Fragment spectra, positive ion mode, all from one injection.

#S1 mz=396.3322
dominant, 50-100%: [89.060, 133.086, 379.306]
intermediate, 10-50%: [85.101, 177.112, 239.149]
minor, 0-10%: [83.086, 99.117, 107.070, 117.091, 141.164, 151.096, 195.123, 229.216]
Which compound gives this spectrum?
[M+NH4]+ of C20H42O6; a weak lead is 2-[2-[2-[2-(2-decoxyethoxy)ethoxy]ethoxy]ethoxy]ethanol, CCCCCCCCCCOCCOCCOCCOCCOCCO or something close to it. Eluted at 11.2 min.
Chance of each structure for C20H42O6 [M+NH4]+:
  2-[2-[2-[2-(2-decoxyethoxy)ethoxy]ethoxy]ethoxy]ethanol, CCCCCCCCCCOCCOCCOCCOCCOCCO 56%
  CCCCC(C)CCCCOCCOCCOCCOCCOCCO 6%
  CCCCCC(CCC)COCCOCCOCCOCCOCCO 4%
  not listed 34%
Peak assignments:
  379.306 C20H43O6+ (loss of NH3)
  239.149 C10H23O6+
  195.123 C8H19O5+
  177.112 C8H17O4+
  151.096 C6H15O4+
  141.164 C10H21+
  133.086 C6H13O3+
  99.117 C7H15+
  89.060 C4H9O2+
  85.101 C6H13+
  83.086 C6H11+

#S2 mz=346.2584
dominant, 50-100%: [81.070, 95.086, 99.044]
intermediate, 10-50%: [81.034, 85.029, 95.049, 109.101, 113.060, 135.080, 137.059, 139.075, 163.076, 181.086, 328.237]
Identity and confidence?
C18H36NO5+; most likely C18H32O5 as [M+NH4]+. No structure assigned. Eluted at 11.3 min.
Peak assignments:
  181.086 C10H13O3+
  163.076 C10H11O2+
  139.075 C8H11O2+
  137.059 C8H9O2+
  135.080 C9H11O+
  113.060 C6H9O2+
  109.101 C8H13+
  99.044 C5H7O2+
  95.086 C7H11+
  95.049 C6H7O+
  85.029 C4H5O2+
  81.070 C6H9+
  81.034 C5H5O+

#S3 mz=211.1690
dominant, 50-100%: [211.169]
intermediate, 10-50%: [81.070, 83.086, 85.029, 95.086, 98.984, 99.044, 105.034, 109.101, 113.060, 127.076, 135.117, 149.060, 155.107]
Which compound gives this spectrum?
Neutral losses: C4H8 to 155.107. Small ions: 109.101 C8H13+, 95.086 C7H11+, 85.029 C4H5O2+, 83.086 C6H11+, 81.070 C6H9+. Formula: undetermined. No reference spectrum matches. Eluted at 11.5 min.

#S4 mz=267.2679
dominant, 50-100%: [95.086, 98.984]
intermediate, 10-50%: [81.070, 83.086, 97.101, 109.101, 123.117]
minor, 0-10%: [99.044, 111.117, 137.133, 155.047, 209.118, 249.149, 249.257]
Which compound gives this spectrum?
C18H35O+; most likely C18H34O as [M+H]+. No structure assigned. Likely class: Fatty Acyls. Eluted at 11.5 min.
Peak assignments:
  249.257 C18H33+ (loss of H2O)
  137.133 C10H17+
  123.117 C9H15+
  111.117 C8H15+
  109.101 C8H13+
  97.101 C7H13+
  95.086 C7H11+
  83.086 C6H11+
  81.070 C6H9+

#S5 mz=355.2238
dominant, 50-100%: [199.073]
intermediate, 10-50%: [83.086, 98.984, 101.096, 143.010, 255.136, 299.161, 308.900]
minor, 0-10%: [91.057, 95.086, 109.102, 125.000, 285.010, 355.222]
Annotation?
Ion formula probably C16H36O6P+. Eluted at 11.6 min.
Peak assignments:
  355.222 C16H36O6P+ (precursor)
  299.161 C12H28O6P+ (loss of C4H8)
  255.136 C10H24O5P+
  199.073 C6H16O5P+
  143.010 C2H8O5P+
  125.000 C2H6O4P+
  109.102 C8H13+
  101.096 C6H13O+
  98.984 H4O4P+
  95.086 C7H11+
  83.086 C6H11+

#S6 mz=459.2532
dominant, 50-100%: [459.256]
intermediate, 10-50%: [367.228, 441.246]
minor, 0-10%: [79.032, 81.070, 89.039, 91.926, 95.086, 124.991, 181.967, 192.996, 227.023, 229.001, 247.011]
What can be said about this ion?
Neutral losses: H2O to 441.246. Tentative formulas, best first: C22H39N2O6S+ 0.33. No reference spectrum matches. Eluted at 11.6 min.

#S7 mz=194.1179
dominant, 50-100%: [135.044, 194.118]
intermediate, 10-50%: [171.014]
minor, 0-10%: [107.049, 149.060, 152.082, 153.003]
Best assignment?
Ion formula probably C11H16NO2+. Eluted at 11.6 min.
Peak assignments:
  194.118 C11H16NO2+ (precursor)
  135.044 C8H7O2+ (loss of C3H9N)
  107.049 C7H7O+ (loss of C4H9NO)

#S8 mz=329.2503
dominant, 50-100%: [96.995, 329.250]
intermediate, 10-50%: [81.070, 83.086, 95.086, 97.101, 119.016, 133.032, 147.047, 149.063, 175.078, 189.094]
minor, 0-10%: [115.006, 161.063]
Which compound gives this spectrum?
Small ions: 97.101 C7H13+, 95.086 C7H11+, 83.086 C6H11+, 81.070 C6H9+. Formula: undetermined. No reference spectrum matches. Eluted at 11.7 min.

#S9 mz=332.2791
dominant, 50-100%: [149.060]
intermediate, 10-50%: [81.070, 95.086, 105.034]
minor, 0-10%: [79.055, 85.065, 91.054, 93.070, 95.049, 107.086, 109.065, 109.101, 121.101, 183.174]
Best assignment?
Ion formula probably C18H38NO4+. Eluted at 11.8 min.

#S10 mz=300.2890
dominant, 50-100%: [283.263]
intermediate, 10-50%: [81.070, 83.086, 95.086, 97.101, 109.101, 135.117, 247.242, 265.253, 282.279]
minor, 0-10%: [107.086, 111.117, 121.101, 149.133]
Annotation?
[M+H]+ of C18H37NO2; probably Palmitoylethanolamide, CCCCCCCCCCCCCCCC(=O)NCCO or a near isomer. Eluted at 11.9 min.
Chance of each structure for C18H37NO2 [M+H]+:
  Palmitoylethanolamide, CCCCCCCCCCCCCCCC(=O)NCCO 72%
  2-aminoethyl hexadecanoate, CCCCCCCCCCCCCCCC(=O)OCCN 4%
  not listed 24%
Peak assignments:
  283.263 C18H35O2+ (loss of NH3)
  282.279 C18H36NO+ (loss of H2O)
  265.253 C18H33O+ (loss of H2O + NH3)
  247.242 C18H31+ (loss of 2 H2O + NH3)
  149.133 C11H17+
  135.117 C10H15+
  121.101 C9H13+
  111.117 C8H15+
  109.101 C8H13+
  107.086 C8H11+
  97.101 C7H13+
  95.086 C7H11+
  83.086 C6H11+
  81.070 C6H9+

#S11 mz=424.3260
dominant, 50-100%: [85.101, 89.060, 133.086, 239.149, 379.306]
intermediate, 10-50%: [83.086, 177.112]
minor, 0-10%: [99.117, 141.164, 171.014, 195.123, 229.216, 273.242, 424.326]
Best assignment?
Ion formula probably C21H46NO7+. Eluted at 12.0 min.
Chance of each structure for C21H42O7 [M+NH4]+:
  CCCCCCCCCCOCCOCCOCCOCCOCCOC=O (in silico) 13%
  not listed 87%
Peak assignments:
  424.326 C21H46NO7+ (precursor)
  379.306 C20H43O6+ (loss of CH3NO)
  239.149 C10H23O6+
  177.112 C8H17O4+
  133.086 C6H13O3+
  89.060 C4H9O2+
  85.101 C6H13+
  83.086 C6H11+

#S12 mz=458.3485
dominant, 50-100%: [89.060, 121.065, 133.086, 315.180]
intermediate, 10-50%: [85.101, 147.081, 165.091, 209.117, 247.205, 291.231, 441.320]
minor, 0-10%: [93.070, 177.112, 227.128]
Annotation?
[M+NH4]+ of C25H44O6; a weak lead is CCCCCCCCCc1ccc(OCCOCCOCCOCCOCCO)cc1 or something close to it. Likely class: Benzene and substituted derivatives. Eluted at 12.2 min.
Chance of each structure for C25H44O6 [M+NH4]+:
  CCCCCCC(C)(C)c1ccc(OCCOCCOCCOCCOCCO)cc1 28%
  CCCCCCCCCc1ccc(OCCOCCOCCOCCOCCO)cc1 14%
  not listed 58%
Peak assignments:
  441.320 C25H45O6+ (loss of NH3)
  315.180 C16H27O6+
  247.205 C17H27O+
  209.117 C12H17O3+
  165.091 C10H13O2+
  147.081 C10H11O+
  121.065 C8H9O+
  93.070 C7H9+
  85.101 C6H13+

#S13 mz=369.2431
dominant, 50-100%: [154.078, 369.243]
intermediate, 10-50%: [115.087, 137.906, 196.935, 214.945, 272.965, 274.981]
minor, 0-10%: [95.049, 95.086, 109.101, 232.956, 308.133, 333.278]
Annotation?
Ion formula probably C22H34NaO3+. Another ion of the same compound would help confirm this. Eluted at 12.3 min.

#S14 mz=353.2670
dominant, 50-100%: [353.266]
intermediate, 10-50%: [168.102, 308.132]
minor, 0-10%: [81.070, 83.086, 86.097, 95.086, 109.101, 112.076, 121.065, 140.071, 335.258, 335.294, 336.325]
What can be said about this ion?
Small ions: 95.086 C7H11+, 86.097 C5H12N+, 81.070 C6H9+. Formula: undetermined. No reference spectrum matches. Eluted at 12.3 min.

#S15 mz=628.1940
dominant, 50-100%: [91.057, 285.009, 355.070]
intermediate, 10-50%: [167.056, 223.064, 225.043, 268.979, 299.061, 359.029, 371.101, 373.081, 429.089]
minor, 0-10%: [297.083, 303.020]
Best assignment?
Reads as siloxane background ion. Eluted at 12.3 min.

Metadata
Sample metadata: a blank or control run
